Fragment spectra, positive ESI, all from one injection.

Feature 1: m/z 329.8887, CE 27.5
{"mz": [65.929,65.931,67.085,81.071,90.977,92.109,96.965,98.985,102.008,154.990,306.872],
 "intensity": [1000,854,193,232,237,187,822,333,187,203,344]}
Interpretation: Likely inorganic or metal-containing ion. Estimated probability 0.80. The spectrum may be mixed. Elutes at 33.8 min.

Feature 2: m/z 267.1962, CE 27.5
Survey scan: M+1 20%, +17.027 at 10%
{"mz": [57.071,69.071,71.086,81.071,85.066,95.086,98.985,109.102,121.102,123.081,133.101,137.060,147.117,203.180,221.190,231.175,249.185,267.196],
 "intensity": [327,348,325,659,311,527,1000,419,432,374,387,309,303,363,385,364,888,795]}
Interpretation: Composition C16H27O3+; not identified further. Estimated probability 0.96. Elutes at 33.7 min.
Annotated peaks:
267.196 precursor
249.185 C16H25O2+ (H2O lost)
231.175 C16H23O+ (2 H2O lost)
221.190 C15H25O+ (CH2O2 lost)
203.180 C15H23+ (CH2O2 + H2O lost)
147.117 C11H15+
137.060 C8H9O2+
133.101 C10H13+
123.081 C8H11O+
121.102 C9H13+
109.102 C8H13+
95.086 C7H11+
85.066 C5H9O+
81.071 C6H9+
71.086 C5H11+
69.071 C5H9+
57.071 C4H9+

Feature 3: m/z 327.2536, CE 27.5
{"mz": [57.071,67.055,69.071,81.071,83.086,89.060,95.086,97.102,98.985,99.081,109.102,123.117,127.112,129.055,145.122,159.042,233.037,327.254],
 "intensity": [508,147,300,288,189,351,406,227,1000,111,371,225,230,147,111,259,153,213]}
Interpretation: Tentative composition C19H35O4+. Possibly formed in the source. Estimated probability 0.57. The spectrum may be mixed. Elutes at 33.5 min.
Annotated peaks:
327.254 precursor
145.122 C8H17O2+
129.055 C6H9O3+
127.112 C8H15O+
123.117 C9H15+
109.102 C8H13+
99.081 C6H11O+
97.102 C7H13+
95.086 C7H11+
83.086 C6H11+
81.071 C6H9+
69.071 C5H9+
67.055 C5H7+
57.071 C4H9+

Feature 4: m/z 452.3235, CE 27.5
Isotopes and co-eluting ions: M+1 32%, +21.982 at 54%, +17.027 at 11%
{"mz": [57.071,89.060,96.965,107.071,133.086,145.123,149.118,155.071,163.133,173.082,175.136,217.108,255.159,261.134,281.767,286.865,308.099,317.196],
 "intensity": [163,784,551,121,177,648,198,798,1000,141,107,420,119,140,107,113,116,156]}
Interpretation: [M+NH4]+ of C22H42O8; best candidate, uncertain: Bis[2-(2-butoxyethoxy)ethyl] hexandioate, CCCCOCCOCCOC(=O)CCCCC(=O)OCCOCCOCCCC. Estimated probability 0.69. Elutes at 33.6 min.
Annotated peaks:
217.108 C10H17O5+
175.136 C12H17N+•
173.082 C8H13O4+
163.133 C8H19O3+
155.071 C8H11O3+
149.118 C7H17O3+
145.123 C8H17O2+
133.086 C6H13O3+
107.071 C4H11O3+
89.060 C4H9O2+
57.071 C4H9+
Possible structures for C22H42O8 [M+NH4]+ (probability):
Bis[2-(2-butoxyethoxy)ethyl] hexandioate, CCCCOCCOCCOC(=O)CCCCC(=O)OCCOCCOCCCC 0.69
none of these 0.31

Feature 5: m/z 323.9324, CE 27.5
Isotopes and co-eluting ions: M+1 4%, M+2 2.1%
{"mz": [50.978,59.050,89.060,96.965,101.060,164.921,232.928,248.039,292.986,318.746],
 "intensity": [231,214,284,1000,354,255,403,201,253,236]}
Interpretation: Likely inorganic or metal-containing ion. Estimated probability 0.80. Elutes at 33.8 min.

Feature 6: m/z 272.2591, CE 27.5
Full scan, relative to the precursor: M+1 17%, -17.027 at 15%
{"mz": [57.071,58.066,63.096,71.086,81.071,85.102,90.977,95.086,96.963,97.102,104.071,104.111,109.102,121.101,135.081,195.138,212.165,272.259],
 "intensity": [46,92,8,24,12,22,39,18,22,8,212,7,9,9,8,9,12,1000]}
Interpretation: [M+H]+ of C16H33NO2; a weak lead is 2-(Dodecyldimethylammonio)acetate, CCCCCCCCCCCC[N+](C)(C)CC(=O)[O-] or something close to it. Estimated probability 0.68. Elutes at 33.8 min.
Annotated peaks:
272.259 precursor
121.101 C9H13+
109.102 C8H13+
104.071 C4H10NO2+
97.102 C7H13+
95.086 C7H11+
85.102 C6H13+
81.071 C6H9+
71.086 C5H11+
58.066 C3H8N+
57.071 C4H9+
Possible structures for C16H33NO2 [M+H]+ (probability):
2-(Dodecyldimethylammonio)acetate, CCCCCCCCCCCC[N+](C)(C)CC(=O)[O-] 0.68
none of these 0.32

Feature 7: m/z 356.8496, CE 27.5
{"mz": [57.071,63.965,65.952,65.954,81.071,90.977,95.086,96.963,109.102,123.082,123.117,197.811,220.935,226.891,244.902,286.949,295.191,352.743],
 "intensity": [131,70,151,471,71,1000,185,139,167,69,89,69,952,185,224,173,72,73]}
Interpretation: Likely inorganic or metal-containing ion. Estimated probability 0.80. The spectrum may be mixed. Elutes at 33.6 min.

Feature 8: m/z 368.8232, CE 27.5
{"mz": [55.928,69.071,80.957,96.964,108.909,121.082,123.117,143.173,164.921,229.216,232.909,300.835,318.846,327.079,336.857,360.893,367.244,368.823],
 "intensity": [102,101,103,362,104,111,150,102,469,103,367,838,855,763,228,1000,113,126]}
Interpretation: Likely inorganic or metal-containing ion. Estimated probability 0.80. The spectrum may be mixed. Elutes at 33.8 min.

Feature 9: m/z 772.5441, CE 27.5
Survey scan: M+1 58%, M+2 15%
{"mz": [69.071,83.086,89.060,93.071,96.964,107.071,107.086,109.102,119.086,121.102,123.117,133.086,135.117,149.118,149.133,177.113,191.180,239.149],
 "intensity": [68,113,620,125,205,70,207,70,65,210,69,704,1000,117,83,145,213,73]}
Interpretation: Tentative composition C38H78NO14+. This spectrum alone may not be enough to confirm it. Estimated probability 0.79. Elutes at 33.6 min.
Annotated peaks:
239.149 C10H23O6+
191.180 C14H23+
177.113 C8H17O4+
149.133 C11H17+
149.118 C7H17O3+
135.117 C10H15+
133.086 C6H13O3+
123.117 C9H15+
121.102 C9H13+
119.086 C9H11+
109.102 C8H13+
107.086 C8H11+
107.071 C4H11O3+
93.071 C7H9+
89.060 C4H9O2+
83.086 C6H11+
69.071 C5H9+

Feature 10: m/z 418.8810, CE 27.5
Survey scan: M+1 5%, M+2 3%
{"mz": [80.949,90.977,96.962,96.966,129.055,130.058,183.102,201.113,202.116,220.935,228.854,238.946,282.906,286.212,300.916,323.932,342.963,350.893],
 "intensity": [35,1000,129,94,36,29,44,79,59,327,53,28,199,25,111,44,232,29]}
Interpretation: Likely inorganic or metal-containing ion. Estimated probability 0.80. Elutes at 33.8 min.

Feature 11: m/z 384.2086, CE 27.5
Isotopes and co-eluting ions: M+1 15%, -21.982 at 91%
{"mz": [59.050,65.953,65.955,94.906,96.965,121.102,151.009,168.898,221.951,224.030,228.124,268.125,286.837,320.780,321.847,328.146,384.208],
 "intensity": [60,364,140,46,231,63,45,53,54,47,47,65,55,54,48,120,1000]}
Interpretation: Composition C18H32NaO7+; not identified further. The selected precursor is its M+1 isotope peak. Elutes at 33.8 min.

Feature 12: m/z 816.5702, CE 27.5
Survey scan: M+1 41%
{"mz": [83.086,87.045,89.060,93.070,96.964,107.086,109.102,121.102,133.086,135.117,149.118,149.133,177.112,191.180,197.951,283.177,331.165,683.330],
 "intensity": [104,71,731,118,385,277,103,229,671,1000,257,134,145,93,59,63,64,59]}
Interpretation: Tentative composition C40H82NO15+. This spectrum alone may not be enough to confirm it. Estimated probability 0.83. Elutes at 33.6 min.
Annotated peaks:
283.177 C12H27O7+
191.180 C14H23+
177.112 C8H17O4+
149.133 C11H17+
149.118 C7H17O3+
135.117 C10H15+
133.086 C6H13O3+
121.102 C9H13+
109.102 C8H13+
107.086 C8H11+
93.070 C7H9+
89.060 C4H9O2+
87.045 C4H7O2+
83.086 C6H11+
Possible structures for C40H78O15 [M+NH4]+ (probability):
CCCCCCCC(=O)OCCOCCOCCOCCOCCOCCOCCOCCOCCOCCOCCOCCOC(=O)CCCCCCC 0.31
CCCCCCCCCC(=O)OCCOCCOCCOCCOCCOCCOCCOCCOCCOCCOCCOCCOC(=O)CCCCC 0.08
CCCCC(CC)C(=O)OCCOCCOCCOCCOCCOCCOCCOCCOCCOCCOCCOCCOC(=O)C(CC)CCCC 0.08
CCCCCCCC(=O)OCCOCCOCCOCCOCCOCCOCCOCCOCCOCCOCCOCCOC(=O)C(CC)CCCC 0.06
none of these 0.47

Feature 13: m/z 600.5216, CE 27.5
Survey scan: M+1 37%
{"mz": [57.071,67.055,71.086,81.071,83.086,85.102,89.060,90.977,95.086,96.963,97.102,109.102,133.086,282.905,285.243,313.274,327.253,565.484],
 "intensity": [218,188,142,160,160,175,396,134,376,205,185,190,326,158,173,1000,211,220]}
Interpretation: Tentative composition C35H70NO6+. Elutes at 33.8 min.
Annotated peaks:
565.484 C35H65O5+ (H2O + NH3 lost)
313.274 C19H37O3+
285.243 C17H33O3+
109.102 C8H13+
97.102 C7H13+
95.086 C7H11+
85.102 C6H13+
83.086 C6H11+
81.071 C6H9+
71.086 C5H11+
67.055 C5H7+
57.071 C4H9+

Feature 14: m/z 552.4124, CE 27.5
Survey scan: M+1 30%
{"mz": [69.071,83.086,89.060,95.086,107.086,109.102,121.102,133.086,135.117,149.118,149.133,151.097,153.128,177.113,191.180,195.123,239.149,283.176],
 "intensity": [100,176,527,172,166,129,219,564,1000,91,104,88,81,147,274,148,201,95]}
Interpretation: Tentative composition C28H58NO9+. Estimated probability 0.64. Elutes at 33.8 min.
Annotated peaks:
283.176 C12H27O7+
239.149 C10H23O6+
195.123 C8H19O5+
191.180 C14H23+
177.113 C8H17O4+
153.128 C10H17O+
151.097 C6H15O4+
149.133 C11H17+
149.118 C7H17O3+
135.117 C10H15+
133.086 C6H13O3+
121.102 C9H13+
109.102 C8H13+
107.086 C8H11+
95.086 C7H11+
89.060 C4H9O2+
83.086 C6H11+
69.071 C5H9+

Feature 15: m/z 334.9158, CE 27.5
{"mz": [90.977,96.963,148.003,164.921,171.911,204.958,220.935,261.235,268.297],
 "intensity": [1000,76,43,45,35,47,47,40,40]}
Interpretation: Likely inorganic or metal-containing ion. Estimated probability 0.80. The spectrum may be mixed. Elutes at 33.6 min.

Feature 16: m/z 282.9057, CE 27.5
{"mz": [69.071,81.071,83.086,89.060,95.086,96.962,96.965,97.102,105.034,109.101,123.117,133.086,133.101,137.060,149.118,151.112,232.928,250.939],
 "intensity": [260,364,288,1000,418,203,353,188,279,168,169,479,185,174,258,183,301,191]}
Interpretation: Small ions: 81.071 C6H9+, 69.071 C5H9+. The spectrum may be mixed. Elutes at 33.8 min.

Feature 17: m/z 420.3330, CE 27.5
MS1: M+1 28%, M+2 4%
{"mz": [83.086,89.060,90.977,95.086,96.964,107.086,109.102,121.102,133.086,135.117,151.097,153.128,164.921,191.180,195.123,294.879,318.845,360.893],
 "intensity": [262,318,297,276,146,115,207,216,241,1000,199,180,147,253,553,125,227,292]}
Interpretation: Likely formula C22H42O6 ([M+NH4]+, ion C22H46NO6+). A better scan would help confirm this. Estimated probability 0.85. Elutes at 33.7 min.
Annotated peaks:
195.123 C8H19O5+
191.180 C14H23+
153.128 C10H17O+
151.097 C6H15O4+
135.117 C10H15+
121.102 C9H13+
109.102 C8H13+
107.086 C8H11+
95.086 C7H11+
83.086 C6H11+

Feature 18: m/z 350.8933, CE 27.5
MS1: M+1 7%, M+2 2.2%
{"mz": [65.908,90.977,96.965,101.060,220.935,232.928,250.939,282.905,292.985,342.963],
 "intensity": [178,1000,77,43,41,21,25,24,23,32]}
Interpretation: Likely inorganic or metal-containing ion. Estimated probability 0.80. Elutes at 33.6 min.

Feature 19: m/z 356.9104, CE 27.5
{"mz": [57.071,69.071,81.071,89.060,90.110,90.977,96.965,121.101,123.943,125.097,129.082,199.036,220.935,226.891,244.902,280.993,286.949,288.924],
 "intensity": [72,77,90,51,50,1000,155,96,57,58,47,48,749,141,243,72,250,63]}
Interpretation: Likely inorganic or metal-containing ion. Estimated probability 0.80. The spectrum may be mixed. Elutes at 33.6 min.

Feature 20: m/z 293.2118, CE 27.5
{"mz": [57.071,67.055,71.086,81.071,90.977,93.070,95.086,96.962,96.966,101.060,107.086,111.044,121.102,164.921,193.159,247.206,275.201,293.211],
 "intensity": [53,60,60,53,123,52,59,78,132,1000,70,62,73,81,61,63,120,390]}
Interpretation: Tentative composition C18H29O3+. Estimated probability 0.88. The spectrum may be mixed. Elutes at 33.6 min.
Annotated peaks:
293.211 precursor
275.201 C18H27O2+ (H2O lost)
247.206 C17H27O+ (CH2O2 lost)
193.159 C13H21O+
121.102 C9H13+
111.044 C6H7O2+
107.086 C8H11+
101.060 C5H9O2+
95.086 C7H11+
93.070 C7H9+
81.071 C6H9+
71.086 C5H11+
67.055 C5H7+
57.071 C4H9+

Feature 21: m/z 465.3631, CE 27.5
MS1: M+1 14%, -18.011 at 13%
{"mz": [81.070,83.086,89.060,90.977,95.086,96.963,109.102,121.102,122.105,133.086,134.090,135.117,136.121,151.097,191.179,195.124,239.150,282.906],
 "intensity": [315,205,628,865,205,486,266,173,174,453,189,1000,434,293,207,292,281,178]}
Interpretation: Small ions: 151.097 C6H15O4+, 135.117 C10H15+, 133.086 C6H13O3+, 121.102 C9H13+, 109.102 C8H13+, 95.086 C7H11+, 89.060 C4H9O2+, 83.086 C6H11+, 81.070 C6H9+. Commonly read as 133.086 (polyethylene glycol unit), 89.060 (polyethylene glycol unit), though other structures fit. Elutes at 33.8 min.

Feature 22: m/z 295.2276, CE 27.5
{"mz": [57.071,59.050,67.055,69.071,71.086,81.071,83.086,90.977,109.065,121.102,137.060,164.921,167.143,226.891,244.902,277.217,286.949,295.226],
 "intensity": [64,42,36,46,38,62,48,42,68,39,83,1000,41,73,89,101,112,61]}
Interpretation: Likely formula C18H30O3 ([M+H]+, ion C18H31O3+). Some main peaks are unassigned, so the spectrum may be mixed. The spectrum may be mixed. Elutes at 33.9 min.

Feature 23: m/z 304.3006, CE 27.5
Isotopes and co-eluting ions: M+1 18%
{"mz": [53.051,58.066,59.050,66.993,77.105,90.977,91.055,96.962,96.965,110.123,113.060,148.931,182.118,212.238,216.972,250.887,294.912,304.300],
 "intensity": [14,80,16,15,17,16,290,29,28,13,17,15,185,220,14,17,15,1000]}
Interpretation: [M]+ of C21H38N; a weak lead is Benzododecinium, CCCCCCCCCCCC[N+](C)(C)Cc1ccccc1 or something close to it. This spectrum alone may not be enough to confirm it. Estimated probability 0.60. Elutes at 33.5 min.
Annotated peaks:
304.300 precursor
212.238 C14H30N+ (C7H8 lost)
91.055 C7H7+
58.066 C3H8N+
Possible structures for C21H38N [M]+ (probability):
Benzododecinium, CCCCCCCCCCCC[N+](C)(C)Cc1ccccc1 0.60
none of these 0.40

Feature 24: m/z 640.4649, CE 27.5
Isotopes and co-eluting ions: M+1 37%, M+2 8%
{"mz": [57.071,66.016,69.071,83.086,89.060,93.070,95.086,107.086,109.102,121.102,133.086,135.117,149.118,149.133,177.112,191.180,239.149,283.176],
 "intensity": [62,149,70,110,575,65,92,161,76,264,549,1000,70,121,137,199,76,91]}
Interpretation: Tentative composition C32H66NO11+. This spectrum alone may not be enough to confirm it. Estimated probability 0.79. Elutes at 33.8 min.
Annotated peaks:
283.176 C12H27O7+
239.149 C10H23O6+
191.180 C14H23+
177.112 C8H17O4+
149.133 C11H17+
149.118 C7H17O3+
135.117 C10H15+
133.086 C6H13O3+
121.102 C9H13+
109.102 C8H13+
107.086 C8H11+
95.086 C7H11+
93.070 C7H9+
89.060 C4H9O2+
83.086 C6H11+
69.071 C5H9+
57.071 C4H9+

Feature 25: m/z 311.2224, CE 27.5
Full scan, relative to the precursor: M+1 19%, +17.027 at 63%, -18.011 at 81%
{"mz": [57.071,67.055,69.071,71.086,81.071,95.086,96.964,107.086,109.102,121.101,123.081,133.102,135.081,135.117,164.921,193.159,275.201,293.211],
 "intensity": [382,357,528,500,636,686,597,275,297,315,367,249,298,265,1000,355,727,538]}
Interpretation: Composition C18H31O4+; not identified further. Estimated probability 1.00. Elutes at 33.8 min.
Annotated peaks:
275.201 C18H27O2+ (2 H2O lost)
193.159 C13H21O+
135.117 C10H15+
135.081 C9H11O+
133.102 C10H13+
123.081 C8H11O+
121.101 C9H13+
109.102 C8H13+
107.086 C8H11+
95.086 C7H11+
81.071 C6H9+
71.086 C5H11+
69.071 C5H9+
67.055 C5H7+
57.071 C4H9+

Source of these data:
Organism or sample type: Homo sapiens
Instrument: Thermo Q Exactive Orbitrap
Study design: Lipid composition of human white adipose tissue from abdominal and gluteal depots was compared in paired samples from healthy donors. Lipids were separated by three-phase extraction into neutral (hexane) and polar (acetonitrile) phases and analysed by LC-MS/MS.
This injection: extract: acetonitrile phase (polar lipids); clinical group: healthy; material: adipose tissue; chromatography: Reversed phase; Thermo Accucore C18 (150 x 2.1mm,2.6um); extraction phase: ACN
Dataset: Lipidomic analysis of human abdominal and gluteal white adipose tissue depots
